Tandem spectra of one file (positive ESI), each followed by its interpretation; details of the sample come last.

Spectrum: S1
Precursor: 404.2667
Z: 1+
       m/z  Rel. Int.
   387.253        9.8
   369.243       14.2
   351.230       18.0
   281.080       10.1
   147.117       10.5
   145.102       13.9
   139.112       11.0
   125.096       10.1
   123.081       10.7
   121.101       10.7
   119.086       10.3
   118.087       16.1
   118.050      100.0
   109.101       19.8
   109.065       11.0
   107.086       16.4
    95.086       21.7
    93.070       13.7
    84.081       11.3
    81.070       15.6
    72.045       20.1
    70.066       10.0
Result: Best ion formula, uncertain: C20H38NO7+. (p = 0.53). It comes off at 201 s.
Annotated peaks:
  70.066 C4H8N+
  72.045 C3H6NO+
  81.070 C6H9+
  84.081 C5H10N+
  93.070 C7H9+
  95.086 C7H11+
  107.086 C8H11+
  109.065 C7H9O+
  109.101 C8H13+
  118.050 C4H8NO3+
  118.087 C5H12NO2+
  119.086 C9H11+
  123.081 C8H11O+
  125.096 C8H13O+
  139.112 C9H15O+
  145.102 C11H13+
  147.117 C11H15+

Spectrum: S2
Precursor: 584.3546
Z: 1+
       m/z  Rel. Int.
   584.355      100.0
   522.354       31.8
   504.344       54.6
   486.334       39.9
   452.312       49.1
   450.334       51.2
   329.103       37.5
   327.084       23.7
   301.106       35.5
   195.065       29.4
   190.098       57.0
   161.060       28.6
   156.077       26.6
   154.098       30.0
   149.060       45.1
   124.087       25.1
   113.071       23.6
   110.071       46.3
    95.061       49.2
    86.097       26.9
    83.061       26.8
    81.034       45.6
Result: Precursor loses C5H8O4 to 452.312. Small ions: 156.077 C6H10N3O2+, 113.071 C5H9N2O+, 95.061 C5H7N2+, 86.097 C5H12N+, 83.061 C4H7N2+, 81.034 C5H5O+. Often a marker: 86.097 (leucine or isoleucine immonium); isomers are possible. Formula candidates: C29H50N3O9+ (score 0.33, explains 95%). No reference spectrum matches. It comes off at 204 s.

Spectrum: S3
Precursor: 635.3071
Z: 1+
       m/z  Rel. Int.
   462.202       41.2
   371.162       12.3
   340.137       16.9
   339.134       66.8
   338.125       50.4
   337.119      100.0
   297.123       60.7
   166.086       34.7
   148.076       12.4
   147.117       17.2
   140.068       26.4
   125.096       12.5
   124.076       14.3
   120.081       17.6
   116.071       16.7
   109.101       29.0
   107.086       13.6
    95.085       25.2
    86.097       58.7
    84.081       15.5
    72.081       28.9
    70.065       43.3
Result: C34H43N4O8+; most likely C34H42N4O8 as [M+H]+. No structure assigned. A better scan would help confirm this. (p = 0.81). It comes off at 204 s.
Candidates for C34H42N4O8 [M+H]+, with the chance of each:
  CCC1=C(C)C(Cc2[nH]c(C3c4[nH]c(CC5NC(=O)C(C)=C5CCO)c(C)c4C(=O)C3C(=O)OC)c(CCC(=O)O)c2C)NC1=O (in silico) 0.10
  something else 0.90
Annotated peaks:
  70.065 C4H8N+
  72.081 C4H10N+
  84.081 C5H10N+
  86.097 C5H12N+
  95.085 C7H11+
  107.086 C8H11+
  109.101 C8H13+
  116.071 C5H10NO2+
  120.081 C8H10N+
  124.076 C7H10NO+
  125.096 C8H13O+
  147.117 C11H15+
  148.076 C9H10NO+
  166.086 C9H12NO2+
  297.123 C17H17N2O3+
  337.119 C19H17N2O4+
  338.125 C16H20NO7+
  339.134 C19H19N2O4+
  371.162 C20H23N2O5+
  462.202 C26H28N3O5+ (loss of C8H15NO3)

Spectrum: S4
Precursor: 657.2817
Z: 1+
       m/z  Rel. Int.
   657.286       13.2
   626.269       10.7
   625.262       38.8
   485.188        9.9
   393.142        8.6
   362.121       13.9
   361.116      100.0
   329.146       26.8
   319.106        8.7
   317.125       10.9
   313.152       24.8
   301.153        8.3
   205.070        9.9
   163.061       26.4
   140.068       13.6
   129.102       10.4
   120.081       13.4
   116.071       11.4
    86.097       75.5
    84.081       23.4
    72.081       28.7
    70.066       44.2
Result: Small ions: 129.102 C6H13N2O+, 120.081 C8H10N+, 116.071 C5H10NO2+, 86.097 C5H12N+, 84.081 C5H10N+, 72.081 C4H10N+, 70.066 C4H8N+. Often a marker: 86.097 (leucine or isoleucine immonium), 84.081 (lysine or pipecolate immonium), 70.066 (proline immonium); isomers are possible. Formula: undetermined. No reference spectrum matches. It comes off at 207 s.

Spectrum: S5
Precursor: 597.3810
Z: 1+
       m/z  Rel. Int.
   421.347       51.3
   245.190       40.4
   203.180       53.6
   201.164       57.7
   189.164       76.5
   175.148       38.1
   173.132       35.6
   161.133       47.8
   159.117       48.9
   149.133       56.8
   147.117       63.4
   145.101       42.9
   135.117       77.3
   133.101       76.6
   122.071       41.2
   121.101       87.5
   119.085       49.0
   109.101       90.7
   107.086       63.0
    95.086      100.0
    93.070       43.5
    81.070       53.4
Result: Precursor loses C6H8O6 to 421.347. Small ions: 173.132 C13H17+, 161.133 C12H17+, 159.117 C12H15+, 149.133 C11H17+, 147.117 C11H15+, 145.101 C11H13+, 135.117 C10H15+, 133.101 C10H13+, 122.071 C6H8N3+, 119.085 C9H11+, 109.101 C8H13+, 107.086 C8H11+, 95.086 C7H11+, 93.070 C7H9+, 81.070 C6H9+. Formula: undetermined. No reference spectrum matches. It comes off at 209 s.

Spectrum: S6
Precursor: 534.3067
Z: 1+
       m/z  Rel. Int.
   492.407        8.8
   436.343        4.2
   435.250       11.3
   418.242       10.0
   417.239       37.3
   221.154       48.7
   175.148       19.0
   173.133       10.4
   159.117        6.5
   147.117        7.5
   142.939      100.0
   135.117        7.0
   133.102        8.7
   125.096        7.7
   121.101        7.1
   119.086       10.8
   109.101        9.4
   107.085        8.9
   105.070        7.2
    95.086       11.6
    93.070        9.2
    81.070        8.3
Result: Small ions: 173.133 C13H17+, 159.117 C12H15+, 147.117 C11H15+, 135.117 C10H15+, 133.102 C10H13+, 119.086 C9H11+, 109.101 C8H13+, 107.085 C8H11+, 105.070 C8H9+, 95.086 C7H11+, 93.070 C7H9+, 81.070 C6H9+. Formula: undetermined. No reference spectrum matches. It comes off at 222 s.

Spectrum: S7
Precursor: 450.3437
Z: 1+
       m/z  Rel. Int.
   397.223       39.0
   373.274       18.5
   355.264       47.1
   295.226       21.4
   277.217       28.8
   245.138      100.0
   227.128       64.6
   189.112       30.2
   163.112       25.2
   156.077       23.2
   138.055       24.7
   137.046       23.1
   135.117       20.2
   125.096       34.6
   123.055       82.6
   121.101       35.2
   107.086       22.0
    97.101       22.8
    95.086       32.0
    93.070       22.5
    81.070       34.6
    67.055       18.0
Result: Small ions: 163.112 C11H15O+, 138.055 C7H8NO2+, 135.117 C10H15+, 107.086 C8H11+, 97.101 C7H13+, 95.086 C7H11+, 93.070 C7H9+, 81.070 C6H9+, 67.055 C5H7+. Formula: undetermined. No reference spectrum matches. It comes off at 225 s.

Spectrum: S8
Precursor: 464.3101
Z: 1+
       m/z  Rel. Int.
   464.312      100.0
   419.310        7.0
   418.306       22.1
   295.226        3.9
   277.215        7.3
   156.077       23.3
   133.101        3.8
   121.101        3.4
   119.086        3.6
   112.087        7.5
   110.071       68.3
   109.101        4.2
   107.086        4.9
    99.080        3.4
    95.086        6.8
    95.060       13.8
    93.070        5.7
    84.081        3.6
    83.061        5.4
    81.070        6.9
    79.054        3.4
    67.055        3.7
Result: Best ion formula, uncertain: C25H42N3O5+. Class: Carboxylic acids and derivatives. A better scan would help confirm this. (p = 0.87). It comes off at 227 s.
Annotated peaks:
  67.055 C5H7+
  79.054 C6H7+
  81.070 C6H9+
  83.061 C4H7N2+
  84.081 C5H10N+
  93.070 C7H9+
  95.060 C5H7N2+
  95.086 C7H11+
  99.080 C6H11O+
  107.086 C8H11+
  109.101 C8H13+
  110.071 C5H8N3+
  112.087 C5H10N3+
  119.086 C9H11+
  133.101 C10H13+
  156.077 C6H10N3O2+
  277.215 C18H29O2+ (loss of C7H13N3O3)
  295.226 C18H31O3+ (loss of C7H11N3O2)
  418.306 C24H40N3O3+ (loss of CH2O2)
  464.312 C25H42N3O5+ precursor

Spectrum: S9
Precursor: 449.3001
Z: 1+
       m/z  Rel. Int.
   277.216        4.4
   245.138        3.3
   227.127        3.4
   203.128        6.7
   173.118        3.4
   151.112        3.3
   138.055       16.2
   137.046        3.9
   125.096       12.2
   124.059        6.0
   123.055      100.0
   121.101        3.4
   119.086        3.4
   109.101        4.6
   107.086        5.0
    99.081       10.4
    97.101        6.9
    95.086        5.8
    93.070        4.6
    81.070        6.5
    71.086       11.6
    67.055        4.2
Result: Best ion formula, uncertain: C25H41N2O5+. Another ion of the same compound would help confirm this. (p = 0.67). It comes off at 227 s.
Annotated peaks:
  67.055 C5H7+
  71.086 C5H11+
  81.070 C6H9+
  93.070 C7H9+
  95.086 C7H11+
  97.101 C7H13+
  99.081 C6H11O+
  107.086 C8H11+
  109.101 C8H13+
  123.055 C6H7N2O+
  125.096 C8H13O+
  138.055 C7H8NO2+
  203.128 C10H19O4+
  277.216 C18H29O2+ (loss of C7H12N2O3)

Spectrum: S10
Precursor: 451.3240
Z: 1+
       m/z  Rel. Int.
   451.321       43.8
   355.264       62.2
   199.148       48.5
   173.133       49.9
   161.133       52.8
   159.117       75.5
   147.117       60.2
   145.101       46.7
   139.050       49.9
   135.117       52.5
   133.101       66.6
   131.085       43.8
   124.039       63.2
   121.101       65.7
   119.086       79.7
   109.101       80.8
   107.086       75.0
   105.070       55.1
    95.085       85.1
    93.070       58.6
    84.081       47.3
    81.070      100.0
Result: Small ions: 173.133 C13H17+, 161.133 C12H17+, 159.117 C12H15+, 147.117 C11H15+, 145.101 C11H13+, 139.050 C6H7N2O2+, 135.117 C10H15+, 133.101 C10H13+, 131.085 C10H11+, 119.086 C9H11+, 109.101 C8H13+, 107.086 C8H11+, 105.070 C8H9+, 95.085 C7H11+, 93.070 C7H9+, 84.081 C5H10N+, 81.070 C6H9+. Often a marker: 84.081 (lysine or pipecolate immonium); isomers are possible. Formula candidates: C19H43N6O6+ (score 0.13, explains 95%). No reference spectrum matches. It comes off at 233 s.

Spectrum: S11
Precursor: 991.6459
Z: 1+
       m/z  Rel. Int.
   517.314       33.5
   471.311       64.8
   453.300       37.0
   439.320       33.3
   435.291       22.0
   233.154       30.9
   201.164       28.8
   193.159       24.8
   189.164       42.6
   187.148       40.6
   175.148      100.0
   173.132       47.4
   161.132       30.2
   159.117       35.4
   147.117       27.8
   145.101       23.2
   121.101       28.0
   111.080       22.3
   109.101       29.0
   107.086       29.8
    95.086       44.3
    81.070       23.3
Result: Small ions: 173.132 C13H17+, 161.132 C12H17+, 159.117 C12H15+, 147.117 C11H15+, 145.101 C11H13+, 109.101 C8H13+, 107.086 C8H11+, 95.086 C7H11+, 81.070 C6H9+. Formula: undetermined. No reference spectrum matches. It comes off at 263 s.

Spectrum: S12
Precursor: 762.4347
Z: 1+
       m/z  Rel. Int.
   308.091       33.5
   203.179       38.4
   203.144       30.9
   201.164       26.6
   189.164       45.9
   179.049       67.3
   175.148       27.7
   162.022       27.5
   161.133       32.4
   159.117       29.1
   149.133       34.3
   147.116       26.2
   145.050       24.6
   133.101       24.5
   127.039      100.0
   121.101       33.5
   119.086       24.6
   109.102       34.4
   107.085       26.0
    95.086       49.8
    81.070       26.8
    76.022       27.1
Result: Best ion formula, uncertain: C40H64N3O9S+. (p = 0.54). It comes off at 270 s.
Annotated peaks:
  76.022 C2H6NS+
  81.070 C6H9+
  95.086 C7H11+
  107.085 C8H11+
  109.102 C8H13+
  119.086 C9H11+
  127.039 C6H7O3+
  133.101 C10H13+
  145.050 C6H9O4+
  147.116 C11H15+
  149.133 C11H17+
  159.117 C12H15+
  161.133 C12H17+
  162.022 C5H8NO3S+
  175.148 C13H19+
  189.164 C14H21+
  201.164 C15H21+
  203.144 C14H19O+
  203.179 C15H23+

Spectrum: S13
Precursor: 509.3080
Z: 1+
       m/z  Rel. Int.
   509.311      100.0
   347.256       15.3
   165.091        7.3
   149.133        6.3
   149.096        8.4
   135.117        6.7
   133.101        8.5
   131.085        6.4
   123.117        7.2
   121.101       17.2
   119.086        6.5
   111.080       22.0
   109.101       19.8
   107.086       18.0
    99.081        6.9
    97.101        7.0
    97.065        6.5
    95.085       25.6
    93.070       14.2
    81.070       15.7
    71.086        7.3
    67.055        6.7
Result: Precursor loses C6H10O5 to 347.256. Small ions: 149.133 C11H17+, 135.117 C10H15+, 133.101 C10H13+, 131.085 C10H11+, 123.117 C9H15+, 119.086 C9H11+, 109.101 C8H13+, 107.086 C8H11+, 97.101 C7H13+, 97.065 C6H9O+, 95.085 C7H11+, 93.070 C7H9+, 81.070 C6H9+, 71.086 C5H11+, 67.055 C5H7+. Formula candidates: C23H45N2O10+ (score 0.47, explains 100%). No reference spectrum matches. It comes off at 270 s.

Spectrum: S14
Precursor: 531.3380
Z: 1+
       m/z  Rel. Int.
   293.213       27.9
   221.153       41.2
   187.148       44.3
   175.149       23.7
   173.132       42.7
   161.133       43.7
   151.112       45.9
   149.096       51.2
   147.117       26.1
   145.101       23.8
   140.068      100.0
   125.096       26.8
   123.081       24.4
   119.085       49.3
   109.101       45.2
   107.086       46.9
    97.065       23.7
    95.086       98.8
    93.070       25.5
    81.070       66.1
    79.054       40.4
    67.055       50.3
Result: Small ions: 173.132 C13H17+, 161.133 C12H17+, 151.112 C10H15O+, 147.117 C11H15+, 145.101 C11H13+, 123.081 C8H11O+, 119.085 C9H11+, 109.101 C8H13+, 107.086 C8H11+, 95.086 C7H11+, 93.070 C7H9+, 81.070 C6H9+, 79.054 C6H7+, 67.055 C5H7+. Formula: undetermined. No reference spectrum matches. It comes off at 274 s.

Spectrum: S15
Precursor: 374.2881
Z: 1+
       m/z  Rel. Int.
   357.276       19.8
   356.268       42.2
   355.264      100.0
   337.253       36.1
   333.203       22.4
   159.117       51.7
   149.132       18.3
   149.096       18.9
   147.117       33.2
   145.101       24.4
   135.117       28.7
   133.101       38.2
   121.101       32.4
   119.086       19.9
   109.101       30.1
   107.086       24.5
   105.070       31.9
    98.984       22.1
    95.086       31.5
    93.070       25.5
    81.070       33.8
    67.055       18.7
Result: Best ion formula, uncertain: C20H40NO5+. Another ion of the same compound would help confirm this. (p = 0.71). It comes off at 277 s.
Annotated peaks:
  67.055 C5H7+
  81.070 C6H9+
  93.070 C7H9+
  95.086 C7H11+
  105.070 C8H9+
  107.086 C8H11+
  109.101 C8H13+
  119.086 C9H11+
  133.101 C10H13+
  135.117 C10H15+
  145.101 C11H13+
  147.117 C11H15+
  149.096 C10H13O+
  149.132 C11H17+
  159.117 C12H15+

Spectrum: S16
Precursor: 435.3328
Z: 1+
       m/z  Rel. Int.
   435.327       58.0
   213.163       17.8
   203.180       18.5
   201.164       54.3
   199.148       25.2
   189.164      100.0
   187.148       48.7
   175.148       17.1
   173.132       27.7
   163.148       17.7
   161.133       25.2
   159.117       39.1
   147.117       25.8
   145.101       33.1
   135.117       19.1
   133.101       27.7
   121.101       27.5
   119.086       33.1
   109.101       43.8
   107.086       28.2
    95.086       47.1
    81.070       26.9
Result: Formula candidates: C23H47O7+ (score 0.57, explains 100%); C24H43N4O3+ (score 0.41, explains 100%). Top candidate: [M+H]+ of C23H46O7. If C23H47O7+: peaks explained: 213.163 C16H21+, 203.180 C15H23+, 201.164 C15H21+, 199.148 C15H19+, 189.164 C14H21+, 187.148 C14H19+, 175.148 C13H19+, 173.132 C13H17+, 163.148 C12H19+, 161.133 C12H17+, 159.117 C12H15+, 147.117 C11H15+, 145.101 C11H13+, 135.117 C10H15+, 133.101 C10H13+, 119.086 C9H11+, 109.101 C8H13+, 107.086 C8H11+, 95.086 C7H11+, 81.070 C6H9+. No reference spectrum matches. It comes off at 277 s.

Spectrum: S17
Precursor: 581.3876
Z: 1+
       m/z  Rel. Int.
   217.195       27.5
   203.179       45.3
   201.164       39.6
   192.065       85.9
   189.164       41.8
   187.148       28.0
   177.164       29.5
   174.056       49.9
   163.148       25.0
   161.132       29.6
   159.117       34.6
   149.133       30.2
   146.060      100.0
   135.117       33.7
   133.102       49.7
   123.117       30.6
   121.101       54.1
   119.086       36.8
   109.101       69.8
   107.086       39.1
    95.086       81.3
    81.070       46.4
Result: Best ion formula, uncertain: C36H53O6+. (p = 0.78). It comes off at 288 s.
Annotated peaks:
  81.070 C6H9+
  95.086 C7H11+
  107.086 C8H11+
  109.101 C8H13+
  119.086 C9H11+
  123.117 C9H15+
  133.102 C10H13+
  135.117 C10H15+
  149.133 C11H17+
  159.117 C12H15+
  161.132 C12H17+
  163.148 C12H19+
  177.164 C13H21+
  187.148 C14H19+
  189.164 C14H21+
  201.164 C15H21+
  203.179 C15H23+
  217.195 C16H25+

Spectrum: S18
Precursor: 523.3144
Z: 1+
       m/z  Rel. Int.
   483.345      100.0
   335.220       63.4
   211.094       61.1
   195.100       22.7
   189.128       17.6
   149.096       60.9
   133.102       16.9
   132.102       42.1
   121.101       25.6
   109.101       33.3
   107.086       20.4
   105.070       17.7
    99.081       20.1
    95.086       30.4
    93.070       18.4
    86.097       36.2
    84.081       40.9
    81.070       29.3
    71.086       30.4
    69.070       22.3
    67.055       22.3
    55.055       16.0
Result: Small ions: 133.102 C10H13+, 109.101 C8H13+, 107.086 C8H11+, 105.070 C8H9+, 99.081 C6H11O+, 95.086 C7H11+, 93.070 C7H9+, 86.097 C5H12N+, 84.081 C5H10N+, 81.070 C6H9+, 71.086 C5H11+, 69.070 C5H9+, 67.055 C5H7+, 55.055 C4H7+. Often a marker: 86.097 (leucine or isoleucine immonium), 84.081 (lysine or pipecolate immonium); isomers are possible. Formula: undetermined. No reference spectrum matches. It comes off at 296 s.

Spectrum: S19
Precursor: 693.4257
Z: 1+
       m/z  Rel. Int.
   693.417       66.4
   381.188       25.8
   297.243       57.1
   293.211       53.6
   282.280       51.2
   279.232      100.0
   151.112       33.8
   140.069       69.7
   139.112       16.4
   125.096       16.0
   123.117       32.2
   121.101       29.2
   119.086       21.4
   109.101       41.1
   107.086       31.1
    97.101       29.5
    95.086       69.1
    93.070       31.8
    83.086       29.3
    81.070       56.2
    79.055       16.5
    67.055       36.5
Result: Small ions: 151.112 C10H15O+, 123.117 C9H15+, 119.086 C9H11+, 109.101 C8H13+, 107.086 C8H11+, 97.101 C7H13+, 95.086 C7H11+, 93.070 C7H9+, 83.086 C6H11+, 81.070 C6H9+, 79.055 C6H7+, 67.055 C5H7+. Formula: undetermined. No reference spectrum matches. It comes off at 297 s.

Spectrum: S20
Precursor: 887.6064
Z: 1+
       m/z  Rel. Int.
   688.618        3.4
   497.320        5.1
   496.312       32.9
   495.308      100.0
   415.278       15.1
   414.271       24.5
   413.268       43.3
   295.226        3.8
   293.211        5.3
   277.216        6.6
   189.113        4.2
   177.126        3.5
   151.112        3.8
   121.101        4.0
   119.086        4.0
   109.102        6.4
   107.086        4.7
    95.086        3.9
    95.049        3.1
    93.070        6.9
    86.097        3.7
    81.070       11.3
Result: Small ions: 109.102 C8H13+, 93.070 C7H9+, 81.070 C6H9+. Formula: undetermined. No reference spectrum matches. It comes off at 299 s.

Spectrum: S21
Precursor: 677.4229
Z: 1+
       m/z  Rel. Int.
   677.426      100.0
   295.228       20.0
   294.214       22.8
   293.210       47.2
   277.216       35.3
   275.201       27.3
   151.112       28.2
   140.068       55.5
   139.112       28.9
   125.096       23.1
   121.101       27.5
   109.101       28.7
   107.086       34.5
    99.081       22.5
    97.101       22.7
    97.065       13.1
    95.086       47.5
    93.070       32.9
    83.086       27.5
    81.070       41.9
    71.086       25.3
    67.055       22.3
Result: Small ions: 151.112 C10H15O+, 139.112 C9H15O+, 125.096 C8H13O+, 109.101 C8H13+, 107.086 C8H11+, 99.081 C6H11O+, 97.101 C7H13+, 97.065 C6H9O+, 95.086 C7H11+, 93.070 C7H9+, 83.086 C6H11+, 81.070 C6H9+, 71.086 C5H11+, 67.055 C5H7+. Formula: undetermined. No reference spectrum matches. It comes off at 307 s.

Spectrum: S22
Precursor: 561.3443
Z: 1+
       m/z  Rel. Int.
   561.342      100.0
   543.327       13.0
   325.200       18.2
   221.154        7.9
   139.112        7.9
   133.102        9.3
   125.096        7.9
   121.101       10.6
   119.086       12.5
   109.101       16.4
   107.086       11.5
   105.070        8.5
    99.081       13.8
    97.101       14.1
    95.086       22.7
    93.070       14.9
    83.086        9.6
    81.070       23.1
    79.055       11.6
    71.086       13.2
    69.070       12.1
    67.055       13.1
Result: Best ion formula, uncertain: C32H49O8+. (p = 0.80). It comes off at 308 s.
Annotated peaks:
  67.055 C5H7+
  69.070 C5H9+
  71.086 C5H11+
  79.055 C6H7+
  81.070 C6H9+
  83.086 C6H11+
  93.070 C7H9+
  95.086 C7H11+
  97.101 C7H13+
  99.081 C6H11O+
  105.070 C8H9+
  107.086 C8H11+
  109.101 C8H13+
  119.086 C9H11+
  125.096 C8H13O+
  133.102 C10H13+
  139.112 C9H15O+
  221.154 C14H21O2+
  325.200 C18H29O5+
  561.342 C32H49O8+ precursor

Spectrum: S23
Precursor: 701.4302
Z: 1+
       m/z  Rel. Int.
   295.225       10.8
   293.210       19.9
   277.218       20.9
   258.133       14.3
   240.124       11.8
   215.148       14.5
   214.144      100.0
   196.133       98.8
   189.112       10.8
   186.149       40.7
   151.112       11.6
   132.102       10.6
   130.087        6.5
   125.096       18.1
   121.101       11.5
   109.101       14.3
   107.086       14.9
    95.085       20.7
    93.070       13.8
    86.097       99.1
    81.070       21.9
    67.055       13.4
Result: Best ion formula, uncertain: C34H61N4O11+. A better scan would help confirm this. (p = 0.71). It comes off at 309 s.
Annotated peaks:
  67.055 C5H7+
  81.070 C6H9+
  86.097 C5H12N+
  93.070 C7H9+
  95.085 C7H11+
  107.086 C8H11+
  109.101 C8H13+
  125.096 C8H13O+
  130.087 C6H12NO2+
  132.102 C6H14NO2+
  151.112 C10H15O+
  186.149 C10H20NO2+
  189.112 C9H17O4+
  196.133 C11H18NO2+
  214.144 C11H20NO3+
  240.124 C12H18NO4+
  258.133 C12H20NO5+
  277.218 C18H29O2+
  293.210 C18H29O3+
  295.225 C16H29N3O2+•

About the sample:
Sample origin: Mus musculus
Mass spectrometer: Q Exactive
This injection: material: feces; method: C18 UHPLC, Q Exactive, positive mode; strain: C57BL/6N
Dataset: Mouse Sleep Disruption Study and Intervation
